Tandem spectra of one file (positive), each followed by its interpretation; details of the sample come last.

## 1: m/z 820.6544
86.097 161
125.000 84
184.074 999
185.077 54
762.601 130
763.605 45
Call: Tentative composition C47H92NNaO6P+. Another ion of the same compound would help confirm this. Elutes at 13.5 min.
Peak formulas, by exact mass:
m/z 86.097 C5H12N+

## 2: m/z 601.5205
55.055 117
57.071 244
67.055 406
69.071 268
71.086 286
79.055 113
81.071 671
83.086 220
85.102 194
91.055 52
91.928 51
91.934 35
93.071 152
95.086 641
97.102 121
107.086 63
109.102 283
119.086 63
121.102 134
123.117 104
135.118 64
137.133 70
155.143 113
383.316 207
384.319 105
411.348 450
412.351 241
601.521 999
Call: Tentative formulas, best first: C39H69O4+ 0.77. The first would be C39H68O4 as [M+H]+. Assuming C39H69O4+: fragments: 411.348 C25H47O4+, 383.316 C23H43O4+, 155.143 C10H19O+, 137.133 C10H17+, 135.118 C10H15+, 123.117 C9H15+, 121.102 C9H13+, 119.086 C9H11+, 109.102 C8H13+, 107.086 C8H11+, 97.102 C7H13+, 95.086 C7H11+, 93.071 C7H9+, 91.055 C7H7+, 85.102 C6H13+, 83.086 C6H11+, 81.071 C6H9+, 79.055 C6H7+, 71.086 C5H11+, 69.071 C5H9+, 67.055 C5H7+, 57.071 C4H9+, 55.055 C4H7+. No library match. Elutes at 13.5 min.

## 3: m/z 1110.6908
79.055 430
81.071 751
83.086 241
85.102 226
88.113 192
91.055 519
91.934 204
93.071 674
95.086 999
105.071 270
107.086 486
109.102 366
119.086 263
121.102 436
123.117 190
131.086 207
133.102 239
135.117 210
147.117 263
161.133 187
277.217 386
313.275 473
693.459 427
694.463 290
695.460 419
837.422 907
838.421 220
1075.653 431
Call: Small ions: 135.117 C10H15+, 133.102 C10H13+, 131.086 C10H11+, 123.117 C9H15+, 121.102 C9H13+, 119.086 C9H11+, 109.102 C8H13+, 107.086 C8H11+, 105.071 C8H9+, 95.086 C7H11+, 93.071 C7H9+, 91.055 C7H7+, 88.113 C5H14N+, 85.102 C6H13+, 83.086 C6H11+, 81.071 C6H9+, 79.055 C6H7+. Often a marker: 91.055 (benzyl or tropylium); isomers are possible. Formula: undetermined. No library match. Elutes at 13.3 min.

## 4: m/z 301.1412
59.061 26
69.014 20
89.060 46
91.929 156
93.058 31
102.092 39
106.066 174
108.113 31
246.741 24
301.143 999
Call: Small ions: 106.066 C7H8N+, 89.060 C4H9O2+, 59.061 C2H7N2+. Often a marker: 89.060 (polyethylene glycol unit); isomers are possible. Formula: undetermined. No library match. Elutes at 13.4 min.

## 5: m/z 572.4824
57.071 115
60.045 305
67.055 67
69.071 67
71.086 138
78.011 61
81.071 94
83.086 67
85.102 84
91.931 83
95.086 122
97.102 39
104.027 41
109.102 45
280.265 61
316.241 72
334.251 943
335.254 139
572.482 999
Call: Small ions: 95.086 C7H11+, 85.102 C6H13+, 83.086 C6H11+, 81.071 C6H9+, 71.086 C5H11+, 69.071 C5H9+, 67.055 C5H7+, 60.045 C2H6NO+, 57.071 C4H9+. Formula: undetermined. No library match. Elutes at 13.4 min.

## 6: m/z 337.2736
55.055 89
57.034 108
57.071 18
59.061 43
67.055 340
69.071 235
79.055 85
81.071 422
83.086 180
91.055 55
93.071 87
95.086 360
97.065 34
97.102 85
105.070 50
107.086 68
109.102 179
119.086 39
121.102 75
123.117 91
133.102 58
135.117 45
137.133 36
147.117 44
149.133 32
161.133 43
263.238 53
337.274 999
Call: Likely the lipid MG 18:2 (C21H38O4, [M+H-H2O]+). Elutes at 13.6 min.
Peak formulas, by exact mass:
m/z 55.055 C4H7+
m/z 57.034 C3H5O+
m/z 57.071 C4H9+
m/z 67.055 C5H7+
m/z 69.071 C5H9+
m/z 79.055 C6H7+
m/z 81.071 C6H9+
m/z 83.086 C6H11+
m/z 91.055 C7H7+
m/z 93.071 C7H9+
m/z 95.086 C7H11+
m/z 97.065 C6H9O+
m/z 97.102 C7H13+
m/z 105.070 C8H9+
m/z 107.086 C8H11+
m/z 109.102 C8H13+
m/z 119.086 C9H11+
m/z 121.102 C9H13+
m/z 123.117 C9H15+
m/z 133.102 C10H13+
m/z 135.117 C10H15+
m/z 137.133 C10H17+
m/z 147.117 C11H15+
m/z 149.133 C11H17+
m/z 161.133 C12H17+
m/z 263.238 C18H31O+ (loss of C3H6O2)
m/z 337.274 precursor

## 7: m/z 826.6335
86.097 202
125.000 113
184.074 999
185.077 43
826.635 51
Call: Tentative composition C47H89NO8P+. Elutes at 13.5 min.
Peak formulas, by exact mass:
m/z 86.097 C5H12N+
m/z 125.000 C2H6O4P+
m/z 826.635 precursor

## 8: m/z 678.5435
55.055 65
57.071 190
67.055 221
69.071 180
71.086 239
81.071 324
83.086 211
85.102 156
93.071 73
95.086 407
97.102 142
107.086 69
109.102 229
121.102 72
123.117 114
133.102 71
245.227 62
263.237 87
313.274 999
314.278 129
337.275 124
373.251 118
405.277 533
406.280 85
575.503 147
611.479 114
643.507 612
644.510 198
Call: Precursor loses H2O + NH3 to 643.507. Small ions: 133.102 C10H13+, 123.117 C9H15+, 121.102 C9H13+, 109.102 C8H13+, 107.086 C8H11+, 97.102 C7H13+, 95.086 C7H11+, 93.071 C7H9+, 85.102 C6H13+, 83.086 C6H11+, 81.071 C6H9+, 71.086 C5H11+, 69.071 C5H9+, 67.055 C5H7+, 57.071 C4H9+, 55.055 C4H7+. Formula: undetermined. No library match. Elutes at 13.2 min.

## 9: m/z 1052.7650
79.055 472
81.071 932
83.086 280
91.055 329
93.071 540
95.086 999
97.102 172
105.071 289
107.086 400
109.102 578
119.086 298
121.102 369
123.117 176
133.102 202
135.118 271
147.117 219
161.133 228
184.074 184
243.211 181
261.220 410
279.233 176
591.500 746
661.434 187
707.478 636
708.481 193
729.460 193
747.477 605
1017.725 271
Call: Small ions: 161.133 C12H17+, 147.117 C11H15+, 135.118 C10H15+, 133.102 C10H13+, 123.117 C9H15+, 121.102 C9H13+, 119.086 C9H11+, 109.102 C8H13+, 107.086 C8H11+, 105.071 C8H9+, 97.102 C7H13+, 95.086 C7H11+, 93.071 C7H9+, 91.055 C7H7+, 83.086 C6H11+, 81.071 C6H9+, 79.055 C6H7+. Often a marker: 91.055 (benzyl or tropylium); isomers are possible. Formula: undetermined. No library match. Elutes at 13.5 min.

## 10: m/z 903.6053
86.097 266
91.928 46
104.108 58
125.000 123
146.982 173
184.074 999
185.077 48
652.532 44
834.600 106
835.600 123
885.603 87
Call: Small ions: 104.108 C5H14NO+, 86.097 C5H12N+. Formula: undetermined. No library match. Elutes at 13.3 min.

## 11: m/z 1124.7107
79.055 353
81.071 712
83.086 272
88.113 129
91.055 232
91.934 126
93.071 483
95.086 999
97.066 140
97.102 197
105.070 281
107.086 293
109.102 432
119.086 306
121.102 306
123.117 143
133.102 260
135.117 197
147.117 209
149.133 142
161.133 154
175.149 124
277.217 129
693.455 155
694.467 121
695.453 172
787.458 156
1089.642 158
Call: Small ions: 161.133 C12H17+, 149.133 C11H17+, 147.117 C11H15+, 133.102 C10H13+, 123.117 C9H15+, 121.102 C9H13+, 119.086 C9H11+, 109.102 C8H13+, 107.086 C8H11+, 105.070 C8H9+, 97.102 C7H13+, 95.086 C7H11+, 93.071 C7H9+, 91.055 C7H7+, 88.113 C5H14N+, 83.086 C6H11+, 81.071 C6H9+, 79.055 C6H7+. Often a marker: 91.055 (benzyl or tropylium); isomers are possible. Formula: undetermined. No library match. Elutes at 13.3 min.

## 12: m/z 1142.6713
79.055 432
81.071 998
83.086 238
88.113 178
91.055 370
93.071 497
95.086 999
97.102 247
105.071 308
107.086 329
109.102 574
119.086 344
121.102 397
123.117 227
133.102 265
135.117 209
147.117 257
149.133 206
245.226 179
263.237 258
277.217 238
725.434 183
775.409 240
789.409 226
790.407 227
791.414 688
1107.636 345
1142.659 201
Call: Precursor loses H2O + NH3 to 1107.636. Small ions: 149.133 C11H17+, 135.117 C10H15+, 133.102 C10H13+, 123.117 C9H15+, 121.102 C9H13+, 119.086 C9H11+, 109.102 C8H13+, 107.086 C8H11+, 105.071 C8H9+, 97.102 C7H13+, 95.086 C7H11+, 93.071 C7H9+, 91.055 C7H7+, 88.113 C5H14N+, 83.086 C6H11+, 81.071 C6H9+, 79.055 C6H7+. Often a marker: 91.055 (benzyl or tropylium); isomers are possible. Formula: undetermined. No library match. Elutes at 13.4 min.

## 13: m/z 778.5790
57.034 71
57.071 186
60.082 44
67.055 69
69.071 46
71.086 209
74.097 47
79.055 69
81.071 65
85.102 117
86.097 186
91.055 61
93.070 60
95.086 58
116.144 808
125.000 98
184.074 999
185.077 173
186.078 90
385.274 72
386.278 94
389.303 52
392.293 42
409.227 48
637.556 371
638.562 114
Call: Tentative composition C45H81NO7P+. This scan alone may not settle the call. Elutes at 13.2 min.
Peak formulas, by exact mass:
m/z 57.034 C3H5O+
m/z 57.071 C4H9+
m/z 60.082 C3H10N+
m/z 67.055 C5H7+
m/z 69.071 C5H9+
m/z 71.086 C5H11+
m/z 74.097 C4H12N+
m/z 79.055 C6H7+
m/z 81.071 C6H9+
m/z 85.102 C6H13+
m/z 86.097 C5H12N+
m/z 91.055 C7H7+
m/z 93.070 C7H9+
m/z 95.086 C7H11+
m/z 116.144 C7H18N+
m/z 125.000 C2H6O4P+
m/z 392.293 C20H43NO4P+

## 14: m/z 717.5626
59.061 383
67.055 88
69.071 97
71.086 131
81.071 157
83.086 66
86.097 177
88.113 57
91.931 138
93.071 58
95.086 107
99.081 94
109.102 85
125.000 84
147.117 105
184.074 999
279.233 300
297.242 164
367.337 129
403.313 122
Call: Small ions: 109.102 C8H13+, 95.086 C7H11+, 93.071 C7H9+, 88.113 C5H14N+, 86.097 C5H12N+, 83.086 C6H11+, 81.071 C6H9+, 71.086 C5H11+, 69.071 C5H9+, 67.055 C5H7+, 59.061 C2H7N2+. Formula: undetermined. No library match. Elutes at 13.5 min.

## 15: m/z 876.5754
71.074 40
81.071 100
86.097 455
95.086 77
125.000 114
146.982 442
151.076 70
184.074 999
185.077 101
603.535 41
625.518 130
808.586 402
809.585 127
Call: Small ions: 95.086 C7H11+, 86.097 C5H12N+, 81.071 C6H9+. Formula: undetermined. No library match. Elutes at 13.3 min.

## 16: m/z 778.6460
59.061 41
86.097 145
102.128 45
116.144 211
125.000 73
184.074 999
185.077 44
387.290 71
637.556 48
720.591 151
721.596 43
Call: Small ions: 116.144 C7H18N+, 86.097 C5H12N+. Formula: undetermined. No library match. Elutes at 13.4 min.

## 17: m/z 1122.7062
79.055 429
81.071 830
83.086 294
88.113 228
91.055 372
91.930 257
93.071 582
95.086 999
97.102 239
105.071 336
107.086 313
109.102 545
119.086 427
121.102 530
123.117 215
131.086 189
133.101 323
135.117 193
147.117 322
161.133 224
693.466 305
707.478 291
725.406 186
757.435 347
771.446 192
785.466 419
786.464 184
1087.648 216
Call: Small ions: 147.117 C11H15+, 135.117 C10H15+, 131.086 C10H11+, 123.117 C9H15+, 121.102 C9H13+, 119.086 C9H11+, 109.102 C8H13+, 107.086 C8H11+, 105.071 C8H9+, 97.102 C7H13+, 95.086 C7H11+, 93.071 C7H9+, 91.055 C7H7+, 88.113 C5H14N+, 83.086 C6H11+, 81.071 C6H9+, 79.055 C6H7+. Often a marker: 91.055 (benzyl or tropylium); isomers are possible. Formula: undetermined. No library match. Elutes at 13.3 min.

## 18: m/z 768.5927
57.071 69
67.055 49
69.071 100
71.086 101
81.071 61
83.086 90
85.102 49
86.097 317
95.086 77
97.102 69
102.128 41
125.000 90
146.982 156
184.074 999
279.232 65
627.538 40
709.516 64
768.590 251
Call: Tentative composition C44H83NO7P+. Likely class: Glycerophospholipids. Elutes at 13.4 min.
Peak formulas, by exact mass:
m/z 57.071 C4H9+
m/z 67.055 C5H7+
m/z 69.071 C5H9+
m/z 71.086 C5H11+
m/z 81.071 C6H9+
m/z 83.086 C6H11+
m/z 85.102 C6H13+
m/z 86.097 C5H12N+
m/z 95.086 C7H11+
m/z 97.102 C7H13+
m/z 102.128 C6H16N+
m/z 125.000 C2H6O4P+
m/z 279.232 C18H31O2+
m/z 627.538 C41H71O4+
m/z 709.516 C41H74O7P+ (loss of C3H9N)
m/z 768.590 precursor

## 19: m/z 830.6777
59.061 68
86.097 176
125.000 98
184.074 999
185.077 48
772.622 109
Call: Small ions: 86.097 C5H12N+, 59.061 C2H7N2+. Formula: undetermined. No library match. Elutes at 13.5 min.

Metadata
Species: Homo sapiens
MS platform: Q-Exactive
Preparation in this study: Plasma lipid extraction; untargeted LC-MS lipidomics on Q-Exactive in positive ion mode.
Method: positive mode LC-MS, Q-Exactive
Material: plasma
Clinical group: early-stage lung cancer
Project: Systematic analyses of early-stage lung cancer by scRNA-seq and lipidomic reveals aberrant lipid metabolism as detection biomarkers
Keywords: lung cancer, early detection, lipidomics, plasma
